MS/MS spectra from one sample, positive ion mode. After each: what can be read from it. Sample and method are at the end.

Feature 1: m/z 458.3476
LARGE, 15-100% at m/z 85.101 [C6H13+] / 89.060 / 121.065 [C8H9O+] / 133.086 / 147.081 [C10H11O+] / 165.091 [C10H13O2+] / 209.116 [C12H17O3+] / 291.232 / 315.180 [C16H27O6+] / 441.322 [C25H45O6+ loss of NH3].
SMALL, 0-15% at m/z 93.070 [C7H9+] / 95.086 [C7H11+] / 107.086 [C8H11+] / 121.101 [C9H13+] / 135.081 [C9H11O+] / 149.096 [C10H13O+] / 163.112 [C11H15O+] / 177.113 / 227.128 [C12H19O4+] / 247.207 [C17H27O+] / 265.981 / 394.022.
Interpretation: Tentatively CCCCCCCCCc1ccc(OCCOCCOCCOCCOCCO)cc1 or a related isomer (C25H44O6, [M+NH4]+). Class: Benzene and substituted derivatives. RT = 10.8 min.
Chance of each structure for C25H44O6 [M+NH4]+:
CCCCCCC(C)(C)c1ccc(OCCOCCOCCOCCOCCO)cc1, p=28%
CCCCCCCCCc1ccc(OCCOCCOCCOCCOCCO)cc1, p=14%
something else, p=58%

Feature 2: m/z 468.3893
LARGE, 15-100% at m/z 85.101 [C6H13+] / 89.060 / 133.086 / 177.112 / 451.363 [C24H51O7+ loss of NH3].
SMALL, 0-15% at m/z 97.101 / 117.091 / 257.248 [C16H33O2+] / 283.175 [C12H27O7+].
Interpretation: Likely formula C24H50O7 ([M+NH4]+, ion C24H54NO7+). Class: Organooxygen compounds. RT = 10.9 min.
Chance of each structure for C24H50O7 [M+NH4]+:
Hexaethylene glycol monododecyl ether, CCCCCCCCCCCCOCCOCCOCCOCCOCCOCCO, p=38%
CCCCCCCCCCC(C)OCCOCCOCCOCCOCCOCCO (in silico), p=5%
something else, p=57%

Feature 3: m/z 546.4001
LARGE, 15-100% at m/z 85.101 [C6H13+] / 89.060 / 121.065 [C8H9O+] / 133.086 / 165.091 [C10H13O2+] / 177.112 / 247.206 [C17H27O+] / 291.232 [C19H31O2+] / 403.234 [C20H35O8+] / 529.373 [C29H53O8+ loss of NH3].
SMALL, 0-15% at m/z 87.044 [C4H7O2+] / 91.054 / 93.070 [C7H9+] / 107.071 [C4H11O3+] / 107.086 [C8H11+] / 119.086 [C9H11+] / 135.080 [C9H11O+] / 147.080 [C10H11O+] / 149.095 [C10H13O+] / 163.112 [C11H15O+] / 209.117 [C12H17O3+] / 335.258.
Interpretation: Tentatively CCCCCCCCCc1ccc(OCCOCCOCCOCCOCCOCCOCCO)cc1 or a related isomer (C29H52O8, [M+NH4]+). Class: Benzene and substituted derivatives. RT = 10.7 min.
Chance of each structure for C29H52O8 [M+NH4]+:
CCCCCCCCCc1ccc(OCCOCCOCCOCCOCCOCCOCCO)cc1, p=22%
CCCCCCC(C)(C)c1ccc(OCCOCCOCCOCCOCCOCCOCCO)cc1, p=18%
something else, p=60%

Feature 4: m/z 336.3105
LARGE, 15-100% at m/z 85.101 [C6H13+] / 89.060 / 133.086 / 151.096 [C6H15O4+] / 319.284 [C18H39O4+ loss of NH3].
SMALL, 0-15% at m/z 107.070 [C4H11O3+].
Interpretation: [M+NH4]+ of C18H38O4; probably Triethylene Glycol Monododecyl Ether, CCCCCCCCCCCCOCCOCCOCCO or a near isomer. Class: Organooxygen compounds. RT = 10.9 min.
Chance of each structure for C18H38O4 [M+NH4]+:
Triethylene Glycol Monododecyl Ether, CCCCCCCCCCCCOCCOCCOCCO, p=72%
2-[2-[2-(10-methylundecoxy)ethoxy]ethoxy]ethanol, CC(C)CCCCCCCCCOCCOCCOCCO, p=6%
2-[2-[2-(3-methylundecoxy)ethoxy]ethoxy]ethanol, CCCCCCCCC(C)CCOCCOCCOCCO, p=5%
2-[2-[2-(9-methylundecoxy)ethoxy]ethoxy]ethanol, CCC(C)CCCCCCCCOCCOCCOCCO, p=4%
2-[2-[2-(5-methylundecoxy)ethoxy]ethoxy]ethanol, CCCCCCC(C)CCCCOCCOCCOCCO, p=3%
something else, p=10%

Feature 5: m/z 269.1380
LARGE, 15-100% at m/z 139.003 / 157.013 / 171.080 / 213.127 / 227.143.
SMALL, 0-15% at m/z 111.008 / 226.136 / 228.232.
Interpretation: The ion is C14H21O5+. A better scan would help confirm this. RT = 10.8 min

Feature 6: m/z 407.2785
LARGE, 15-100% at m/z 149.023 [C8H5O3+] / 167.085 [C13H11+] / 407.276 [precursor].
SMALL, 0-15% at m/z 81.070 / 91.054 [C7H7+] / 93.070 / 95.086 [C7H11+] / 109.101 [C8H13+] / 111.044 [C6H7O2+] / 111.117 [C8H15+] / 115.076 [C6H11O2+] / 119.086 / 121.101 / 129.127 [C8H17O+] / 143.070 [C7H11O3+] / 161.081 [C7H13O4+] / 162.085 / 167.034 [C8H7O4+] / 179.107 [C11H15O2+] / 326.241 / 369.184.
Interpretation: Likely formula C24H38O5 ([M+H]+, ion C24H39O5+). RT = 11.0 min

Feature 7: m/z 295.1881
LARGE, 15-100% at m/z 81.070 [C6H9+] / 90.977 / 95.085 [C7H11+] / 98.984 / 107.085 [C8H11+] / 109.101 [C8H13+] / 115.039 [C5H7O3+] / 119.085 [C9H11+] / 121.101 [C9H13+] / 127.016 / 147.117 [C11H15+] / 179.107 / 217.195 / 235.149 / 235.206 / 249.221 / 263.143 / 263.165 / 263.201.
SMALL, 0-15% at m/z 93.070 [C7H9+] / 123.117 [C9H15+] / 161.133 [C12H17+].
Interpretation: Tentative composition C15H28NaO4+. Another ion of the same compound would help confirm this. RT = 10.8 min

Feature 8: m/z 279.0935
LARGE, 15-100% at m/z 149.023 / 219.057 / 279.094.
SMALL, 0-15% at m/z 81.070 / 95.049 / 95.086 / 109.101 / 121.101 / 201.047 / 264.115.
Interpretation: Tentative composition C18H16OP+. RT = 10.7 min

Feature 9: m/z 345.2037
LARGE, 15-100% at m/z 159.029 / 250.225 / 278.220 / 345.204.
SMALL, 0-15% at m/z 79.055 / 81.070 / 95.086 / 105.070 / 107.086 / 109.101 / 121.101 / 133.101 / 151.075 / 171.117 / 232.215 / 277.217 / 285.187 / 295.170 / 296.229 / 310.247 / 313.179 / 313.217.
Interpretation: Tentative composition C19H30NaO4+. Another ion of the same compound would help confirm this. RT = 10.8 min

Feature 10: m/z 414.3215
LARGE, 15-100% at m/z 85.101 [C6H13+] / 89.060 / 121.065 [C8H9O+] / 133.086 / 165.091 [C10H13O2+] / 271.154 [C14H23O5+].
SMALL, 0-15% at m/z 93.070 [C7H9+] / 147.080 [C10H11O+] / 177.112 / 183.102 [C10H15O3+] / 209.117 [C12H17O3+] / 247.206 / 291.233 / 397.294 [C23H41O5+ loss of NH3].
Interpretation: Likely formula C23H40O5 ([M+NH4]+, ion C23H44NO5+). RT = 10.7 min.
Chance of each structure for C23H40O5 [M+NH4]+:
CCCCCCC(C)(C)c1ccc(OCCOCCOCCOCCO)cc1, p=30%
something else, p=70%

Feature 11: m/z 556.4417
LARGE, 15-100% at m/z 85.101 [C6H13+] / 89.060 [C4H9O2+] / 133.086 [C6H13O3+] / 177.112 [C8H17O4+].
SMALL, 0-15% at m/z 87.044 [C4H7O2+] / 97.101 [C7H13+] / 107.070 / 111.117 / 117.091 [C6H13O2+] / 257.248 [C16H33O2+] / 301.274 / 371.227 [C16H35O9+] / 539.416 [C28H59O9+ loss of NH3].
Interpretation: Tentatively Octaethylene glycol monododecyl ether, CCCCCCCCCCCCOCCOCCOCCOCCOCCOCCOCCOCCO or a related isomer (C28H58O9, [M+NH4]+). Class: Organooxygen compounds. RT = 10.9 min.
Chance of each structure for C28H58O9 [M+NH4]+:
Octaethylene glycol monododecyl ether, CCCCCCCCCCCCOCCOCCOCCOCCOCCOCCOCCOCCO, p=58%
something else, p=42%

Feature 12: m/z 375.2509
LARGE, 15-100% at m/z 375.252 [precursor].
SMALL, 0-15% at m/z 81.070 [C6H9+] / 93.070 [C7H9+] / 95.086 [C7H11+] / 105.070 [C8H9+] / 107.085 [C8H11+] / 109.101 [C8H13+] / 119.086 [C9H11+] / 121.101 [C9H13+] / 123.117 [C9H15+] / 133.101 [C10H13+] / 135.081 [C9H11O+] / 147.117 [C11H15+] / 221.134 / 223.149 / 294.216 / 312.225 / 315.197 / 325.182 / 326.241 / 343.229 / 360.072.
Interpretation: Tentative composition C21H36NaO4+. Another ion of the same compound would help confirm this. RT = 10.8 min

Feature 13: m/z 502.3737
LARGE, 15-100% at m/z 85.101 [C6H13+] / 89.060 / 121.065 [C8H9O+] / 133.086 / 165.091 [C10H13O2+] / 177.112 / 247.206 [C17H27O+] / 291.232 / 359.206 [C18H31O7+] / 485.347 [C27H49O7+ loss of NH3].
SMALL, 0-15% at m/z 87.044 [C4H7O2+] / 93.070 [C7H9+] / 95.085 / 107.085 [C8H11+] / 119.085 / 121.101 [C9H13+] / 135.081 [C9H11O+] / 147.080 [C10H11O+] / 149.096 [C10H13O+] / 163.111 [C11H15O+] / 209.117 [C12H17O3+] / 315.181.
Interpretation: Tentatively CCCCCCCCCc1ccc(OCCOCCOCCOCCOCCOCCO)cc1 or a related isomer (C27H48O7, [M+NH4]+). Class: Benzene and substituted derivatives. RT = 10.7 min.
Chance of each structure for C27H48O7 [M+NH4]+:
CCCCCCC(C)(C)c1ccc(OCCOCCOCCOCCOCCOCCO)cc1, p=21%
CCCCCCCCCc1ccc(OCCOCCOCCOCCOCCOCCO)cc1, p=14%
something else, p=65%

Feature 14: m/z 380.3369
LARGE, 15-100% at m/z 85.101 [C6H13+] / 89.060 / 133.086 / 195.123 [C8H19O5+] / 363.311 [C20H43O5+ loss of NH3].
SMALL, 0-15% at m/z 97.101 [C7H13+] / 99.117 [C7H15+] / 107.070 [C4H11O3+] / 111.117 / 117.091 [C6H13O2+] / 141.164 [C10H21+] / 151.097 [C6H15O4+] / 165.112 / 177.112 / 223.154 [C10H23O5+].
Interpretation: [M+NH4]+ of C20H42O5; probably 3,6,9,12-Tetraoxatetracosan-1-ol, CCCCCCCCCCCCOCCOCCOCCOCCO or a near isomer. Class: Organooxygen compounds. RT = 10.9 min.
Chance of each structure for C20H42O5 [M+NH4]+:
3,6,9,12-Tetraoxatetracosan-1-ol, CCCCCCCCCCCCOCCOCCOCCOCCO, p=82%
2-[2-[2-[2-(3-methylundecoxy)ethoxy]ethoxy]ethoxy]ethanol, CCCCCCCCC(C)CCOCCOCCOCCOCCO, p=6%
something else, p=12%

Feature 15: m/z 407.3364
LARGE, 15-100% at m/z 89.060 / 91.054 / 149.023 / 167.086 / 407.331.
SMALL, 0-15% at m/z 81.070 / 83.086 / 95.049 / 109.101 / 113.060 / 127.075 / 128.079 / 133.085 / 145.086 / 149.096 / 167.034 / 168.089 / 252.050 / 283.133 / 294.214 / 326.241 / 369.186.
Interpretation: Fragments with one fitting formula: 145.086 C7H13O3+, 133.085 C6H13O3+, 127.075 C7H11O2+, 113.060 C6H9O2+, 109.101 C8H13+, 95.049 C6H7O+, 91.054 C7H7+, 89.060 C4H9O2+, 83.086 C6H11+, 81.070 C6H9+. Often a marker: 91.054 (benzyl or tropylium), 89.060 (polyethylene glycol unit); isomers are possible. RT = 11.0 min

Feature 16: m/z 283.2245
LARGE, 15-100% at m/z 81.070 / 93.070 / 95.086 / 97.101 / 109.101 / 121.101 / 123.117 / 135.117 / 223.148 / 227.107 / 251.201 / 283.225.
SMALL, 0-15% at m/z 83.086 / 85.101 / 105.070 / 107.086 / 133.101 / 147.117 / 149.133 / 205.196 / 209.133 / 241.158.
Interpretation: Fragments with one fitting formula: 85.101 C6H13+, 83.086 C6H11+, 81.070 C6H9+. RT = 10.7 min

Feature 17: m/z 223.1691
LARGE, 15-100% at m/z 125.096 [C8H13O+ loss of C6H10O] / 149.023 / 167.107 [C10H15O2+ loss of C4H8] / 223.169 [precursor].
SMALL, 0-15% at m/z 81.070 [C6H9+] / 93.070 [C7H9+] / 95.085 [C7H11+] / 107.085 [C8H11+] / 109.101 [C8H13+] / 121.101 [C9H13+] / 123.080 [C8H11O+] / 135.117 [C10H15+ loss of C4H8O2] / 136.086 / 149.096 [C10H13O+ loss of C4H10O] / 153.127 [C10H17O+ loss of C4H6O] / 163.111 [C11H15O+ loss of C3H8O] / 164.081 / 165.180 / 173.965 / 177.055 / 177.113 / 208.127.
Interpretation: Likely formula C14H22O2 ([M+H]+, ion C14H23O2+). RT = 11.0 min

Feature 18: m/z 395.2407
LARGE, 15-100% at m/z 250.189 / 282.215 / 395.238 [precursor].
SMALL, 0-15% at m/z 81.070 [C6H9+] / 93.070 [C7H9+] / 95.086 [C7H11+] / 105.070 [C8H9+] / 107.086 [C8H11+] / 109.102 [C8H13+] / 119.085 [C9H11+] / 121.101 [C9H13+] / 123.117 [C9H15+] / 133.101 [C10H13+] / 145.101 [C11H13+] / 161.096 [C11H13O+] / 173.097 [C12H13O+] / 183.063 [C7H12NaO4+] / 190.167 / 210.185 / 249.184 [C16H25O2+] / 321.185 / 335.203.
Interpretation: Likely formula C20H36O6 ([M+Na]+, ion C20H36NaO6+). A better scan would help confirm this. RT = 10.8 min

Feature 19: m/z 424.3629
LARGE, 15-100% at m/z 85.101 [C6H13+] / 89.060 / 133.086 / 239.149 [C10H23O6+] / 407.337 [C22H47O6+ loss of NH3].
SMALL, 0-15% at m/z 97.101 / 107.070 / 151.096 / 177.112 / 257.247.
Interpretation: [M+NH4]+ of C22H46O6; probably Laureth-5, CCCCCCCCCCCCOCCOCCOCCOCCOCCO or a near isomer. RT = 10.9 min.
Chance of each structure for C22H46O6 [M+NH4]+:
Laureth-5, CCCCCCCCCCCCOCCOCCOCCOCCOCCO, p=82%
something else, p=18%

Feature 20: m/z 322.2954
LARGE, 15-100% at m/z 85.101 [C6H13+] / 89.060 / 107.070 [C4H11O3+] / 133.086 / 151.097 [C6H15O4+] / 305.269 [C17H37O4+ loss of NH3].
SMALL, 0-15% at m/z 81.070 [C6H9+] / 93.070 [C7H9+] / 95.086 [C7H11+] / 109.101 [C8H13+] / 115.075 [C6H11O2+] / 121.101 [C9H13+] / 213.162 / 219.815 / 245.190 / 262.189 / 273.186 / 288.714 / 290.184 / 290.214 / 299.062 / 304.233.
Interpretation: Tentatively 2-[2-(2-undecoxyethoxy)ethoxy]ethanol, CCCCCCCCCCCOCCOCCOCCO or a related isomer (C17H36O4, [M+NH4]+). Class: Organooxygen compounds. RT = 10.7 min.
Chance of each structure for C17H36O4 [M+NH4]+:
2-[2-(2-undecoxyethoxy)ethoxy]ethanol, CCCCCCCCCCCOCCOCCOCCO, p=65%
2-[2-[2-(9-methyldecoxy)ethoxy]ethoxy]ethanol, CC(C)CCCCCCCCOCCOCCOCCO, p=7%
something else, p=28%

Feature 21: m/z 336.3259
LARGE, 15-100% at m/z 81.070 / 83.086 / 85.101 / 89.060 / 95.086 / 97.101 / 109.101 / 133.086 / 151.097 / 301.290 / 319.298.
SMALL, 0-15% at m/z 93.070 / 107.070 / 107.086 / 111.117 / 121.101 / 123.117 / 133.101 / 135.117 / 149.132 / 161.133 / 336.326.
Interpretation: Tentative composition C22H42NO+. RT = 11.0 min

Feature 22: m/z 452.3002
LARGE, 15-100% at m/z 153.091 [C9H13O2+] / 189.091 [C12H13O2+] / 249.112 [C14H17O4+] / 259.096 / 263.128 [C15H19O4+] / 277.108 / 291.123 / 339.233 [C23H31O2+] / 357.242 [C23H33O3+ loss of C2H9NO3] / 371.259 [C24H35O3+ loss of CH7NO3] / 385.240 / 389.270 [C24H37O4+ loss of CH5NO2] / 399.254 [C25H35O4+ loss of 2 H2O + NH3] / 403.252 / 417.261 / 435.274 [C25H39O6+ loss of NH3].
SMALL, 0-15% at m/z 85.102 [C6H13+] / 125.096 [C8H13O+] / 231.102 [C14H15O3+] / 283.169 / 305.175 [C18H25O4+] / 367.226 [C24H31O3+ loss of CH11NO3].
Interpretation: Likely formula C25H38O6 ([M+NH4]+, ion C25H42NO6+). RT = 10.8 min

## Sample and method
Source given for the study: environmental samples
Acquired on: Q Exactive
Material: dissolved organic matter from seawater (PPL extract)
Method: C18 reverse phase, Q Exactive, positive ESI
Extract: solid phase extraction (PPL), methanol
Dataset: Lab ETNP 2017 and 2018
Keywords: DOM, marine metabolomes
Accession: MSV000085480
